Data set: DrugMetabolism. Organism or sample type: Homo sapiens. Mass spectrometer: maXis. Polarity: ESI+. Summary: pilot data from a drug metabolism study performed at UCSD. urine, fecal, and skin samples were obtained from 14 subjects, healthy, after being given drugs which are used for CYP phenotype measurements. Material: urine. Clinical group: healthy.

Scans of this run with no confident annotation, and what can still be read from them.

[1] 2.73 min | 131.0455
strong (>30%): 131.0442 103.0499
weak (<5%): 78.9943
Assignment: Ion C4H7N2O3+, likely [M+H]+ of C4H6N2O3; structure open. This scan alone may not settle the call. Estimated probability 0.80.
Assigned peaks: m/z 103.0499 C3H7N2O2+ (loss of CO); m/z 131.0442 C4H7N2O3+ (precursor)

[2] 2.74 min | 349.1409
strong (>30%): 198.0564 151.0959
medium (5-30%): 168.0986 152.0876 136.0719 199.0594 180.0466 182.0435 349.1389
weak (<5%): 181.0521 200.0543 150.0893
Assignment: Ion formula probably C20H22NaO4+. Another ion of the same compound would help confirm this. Much of the strong signal is not assigned to this ion.

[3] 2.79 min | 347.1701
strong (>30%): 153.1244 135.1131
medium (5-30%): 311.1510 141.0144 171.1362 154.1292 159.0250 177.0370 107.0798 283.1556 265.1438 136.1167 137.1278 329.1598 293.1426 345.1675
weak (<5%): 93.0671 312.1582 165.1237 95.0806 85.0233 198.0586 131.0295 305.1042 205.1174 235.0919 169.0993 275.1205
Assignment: Ion formula probably C16H27O8+. This scan alone may not settle the call. Much of the strong signal is not assigned to this ion.

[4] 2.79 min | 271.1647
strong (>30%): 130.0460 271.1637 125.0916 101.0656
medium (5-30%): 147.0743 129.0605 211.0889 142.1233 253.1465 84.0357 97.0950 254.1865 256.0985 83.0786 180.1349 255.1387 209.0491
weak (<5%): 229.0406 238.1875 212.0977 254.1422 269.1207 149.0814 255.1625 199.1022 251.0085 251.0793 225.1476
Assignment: The ion is C13H23N2O4+. This scan alone may not settle the call. Much of the strong signal is not assigned to this ion.

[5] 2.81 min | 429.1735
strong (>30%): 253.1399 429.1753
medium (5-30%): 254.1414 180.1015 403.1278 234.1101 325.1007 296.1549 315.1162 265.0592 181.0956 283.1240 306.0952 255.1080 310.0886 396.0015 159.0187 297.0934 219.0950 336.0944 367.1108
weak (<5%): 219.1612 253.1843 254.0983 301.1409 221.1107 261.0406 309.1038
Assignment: Ion C18H30NaO10+, likely [M+Na]+ of C18H30O10; structure open. This scan alone may not settle the call. Estimated probability 0.86.
Assigned peaks: m/z 253.1399 C12H22NaO4+; m/z 255.1080 C9H19O8+; m/z 297.0934 C12H18NaO7+; m/z 429.1753 C18H30NaO10+ (precursor)

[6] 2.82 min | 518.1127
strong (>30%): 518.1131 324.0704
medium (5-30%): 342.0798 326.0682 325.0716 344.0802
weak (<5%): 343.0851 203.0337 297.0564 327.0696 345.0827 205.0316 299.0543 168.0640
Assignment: The ion is C24H22ClFN3O7+.

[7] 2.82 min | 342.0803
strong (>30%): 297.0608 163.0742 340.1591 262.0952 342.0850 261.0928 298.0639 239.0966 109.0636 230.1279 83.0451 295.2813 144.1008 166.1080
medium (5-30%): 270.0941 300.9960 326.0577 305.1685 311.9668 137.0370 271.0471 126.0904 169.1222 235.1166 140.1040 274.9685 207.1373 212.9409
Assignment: Ion formula probably C18H14ClFN3O+. This scan alone may not settle the call.

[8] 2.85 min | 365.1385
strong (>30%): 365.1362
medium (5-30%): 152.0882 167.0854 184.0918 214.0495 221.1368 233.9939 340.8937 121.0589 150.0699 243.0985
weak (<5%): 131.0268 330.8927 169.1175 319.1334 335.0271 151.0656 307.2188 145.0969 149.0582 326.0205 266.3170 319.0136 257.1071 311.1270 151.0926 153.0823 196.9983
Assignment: Precursor loses CH2O2 to 319.1334.

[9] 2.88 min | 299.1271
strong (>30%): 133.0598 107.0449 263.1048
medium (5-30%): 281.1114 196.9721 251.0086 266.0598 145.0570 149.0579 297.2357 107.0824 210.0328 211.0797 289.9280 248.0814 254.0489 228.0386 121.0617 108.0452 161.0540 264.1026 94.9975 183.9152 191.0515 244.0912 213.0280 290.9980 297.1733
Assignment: The ion is C18H19O4+. Much of the strong signal is not assigned to this ion.

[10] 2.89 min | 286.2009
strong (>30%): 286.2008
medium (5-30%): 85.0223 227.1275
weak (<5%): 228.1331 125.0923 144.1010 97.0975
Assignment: The ion is C15H28NO4+. This scan alone may not settle the call.

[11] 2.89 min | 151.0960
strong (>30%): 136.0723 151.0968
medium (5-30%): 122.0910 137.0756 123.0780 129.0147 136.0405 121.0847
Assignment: Ion formula probably C7H11N4+. Estimated probability 0.63.

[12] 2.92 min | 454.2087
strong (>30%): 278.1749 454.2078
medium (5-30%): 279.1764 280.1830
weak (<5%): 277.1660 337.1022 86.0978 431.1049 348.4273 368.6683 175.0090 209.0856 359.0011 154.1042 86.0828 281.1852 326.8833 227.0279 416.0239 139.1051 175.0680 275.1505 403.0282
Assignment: Ion C22H32NO9+, likely [M+H]+ of C22H31NO9; structure open. This scan alone may not settle the call. Estimated probability 0.89.
Assigned peaks: m/z 278.1749 C16H24NO3+; m/z 454.2078 C22H32NO9+ (precursor)
Chance of each structure for C22H31NO9 [M+H]+: O=C(O)C1OC(Oc2cc(CCCCC(=O)N3CCCCC3)ccc2O)C(O)C(O)C1O (in silico) 0.07; O=C(O)C1OC(Oc2ccc(CCCCC(=O)N3CCCCC3)cc2O)C(O)C(O)C1O (in silico) 0.07; none of these 0.86

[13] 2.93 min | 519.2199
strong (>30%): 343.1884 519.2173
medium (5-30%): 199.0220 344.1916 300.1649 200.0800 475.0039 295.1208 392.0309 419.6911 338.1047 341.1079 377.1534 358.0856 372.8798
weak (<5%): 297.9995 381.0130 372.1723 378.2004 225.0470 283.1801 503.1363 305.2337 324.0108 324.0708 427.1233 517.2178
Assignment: Ion C25H36NaO10+, likely [M+Na]+ of C25H36O10; structure open. Estimated probability 0.86.
Assigned peaks: m/z 377.1534 C18H26NaO7+; m/z 519.2173 C25H36NaO10+ (precursor)

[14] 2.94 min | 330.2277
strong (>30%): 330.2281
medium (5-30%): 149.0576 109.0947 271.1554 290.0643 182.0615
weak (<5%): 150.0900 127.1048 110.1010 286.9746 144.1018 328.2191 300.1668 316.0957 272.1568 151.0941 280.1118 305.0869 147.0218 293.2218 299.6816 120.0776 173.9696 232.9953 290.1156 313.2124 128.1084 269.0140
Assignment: The ion is C17H32NO5+. This scan alone may not settle the call.

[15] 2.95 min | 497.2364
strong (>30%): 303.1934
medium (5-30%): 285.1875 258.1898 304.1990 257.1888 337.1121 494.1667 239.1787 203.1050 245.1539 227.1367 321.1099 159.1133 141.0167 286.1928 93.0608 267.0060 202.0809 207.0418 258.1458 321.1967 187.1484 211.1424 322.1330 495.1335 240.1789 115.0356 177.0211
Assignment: Ion formula probably C25H37O10+. Estimated probability 0.79.
Assigned peaks: m/z 141.0167 C6H5O4+; m/z 187.1484 C14H19+; m/z 203.1050 C13H15O2+; m/z 239.1787 C18H23+; m/z 245.1539 C16H21O2+; m/z 257.1888 C18H25O+; m/z 303.1934 C19H27O3+; m/z 337.1121 C13H21O10+

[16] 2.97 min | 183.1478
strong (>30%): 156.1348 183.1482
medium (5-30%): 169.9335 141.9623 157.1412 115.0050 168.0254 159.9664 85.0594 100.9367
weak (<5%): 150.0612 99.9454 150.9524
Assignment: The ion is C10H19N2O+. This scan alone may not settle the call. Much of the strong signal is not assigned to this ion.

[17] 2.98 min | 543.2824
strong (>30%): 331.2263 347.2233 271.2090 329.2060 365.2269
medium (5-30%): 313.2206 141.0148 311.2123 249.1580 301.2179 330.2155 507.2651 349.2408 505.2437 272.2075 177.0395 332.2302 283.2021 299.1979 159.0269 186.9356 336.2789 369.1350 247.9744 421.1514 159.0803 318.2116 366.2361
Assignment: Ion C27H43O11+, likely [M+H]+ of C27H42O11; structure open. Likely class: Steroids and steroid derivatives. Estimated probability 0.83.
Assigned peaks: m/z 159.0269 C6H7O5+; m/z 159.0803 C11H11O+; m/z 177.0395 C6H9O6+; m/z 283.2021 C20H27O+; m/z 299.1979 C20H27O2+; m/z 301.2179 C20H29O2+; m/z 331.2263 C21H31O3+; m/z 347.2233 C21H31O4+; m/z 365.2269 C21H33O5+; m/z 369.1350 C14H25O11+
Chance of each structure for C27H42O11 [M+H]+: CC12CCC(OC3OC(C(=O)O)C(O)C(O)C3O)CC1CCC1C2C(=O)CC2(C)C1CCC2(O)C(O)CO 0.15; Cortolone-3-glucuronide, CC12CC(OC3OC(C(=O)O)C(O)C(O)C3O)CCC1CCC1C2C(=O)CC2(C)C1CCC2(O)C(O)CO 0.10; CC12CCC(O)CC1CCC1C2C(O)CC2(C)C1CCC2(O)C(=O)COC1OC(C(=O)O)C(O)C(O)C1O 0.04; none of these 0.71

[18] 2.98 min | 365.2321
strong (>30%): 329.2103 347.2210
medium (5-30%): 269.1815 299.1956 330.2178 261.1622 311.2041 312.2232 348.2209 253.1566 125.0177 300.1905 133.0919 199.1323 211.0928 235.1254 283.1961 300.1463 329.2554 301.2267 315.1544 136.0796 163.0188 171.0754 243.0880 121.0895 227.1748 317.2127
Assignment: Ion C21H33O5+, likely [M+H]+ of C21H32O5; structure open. Estimated probability 0.78.
Assigned peaks: m/z 199.1323 C11H19O3+; m/z 253.1566 C18H21O+; m/z 261.1622 C20H21+; m/z 317.2127 C20H29O3+ (loss of CH4O2); m/z 329.2103 C21H29O3+ (loss of 2 H2O); m/z 347.2210 C21H31O4+ (loss of H2O)
Chance of each structure for C21H32O5 [M+H]+: Tetrahydrocortisone, CC12CCC(O)CC1CCC1C2C(=O)CC2(C)C1CCC2(O)C(=O)CO 0.24; none of these 0.76

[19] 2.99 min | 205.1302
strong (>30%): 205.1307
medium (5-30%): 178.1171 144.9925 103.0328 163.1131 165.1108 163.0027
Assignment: The ion is C10H18N2NaO+. This scan alone may not settle the call.
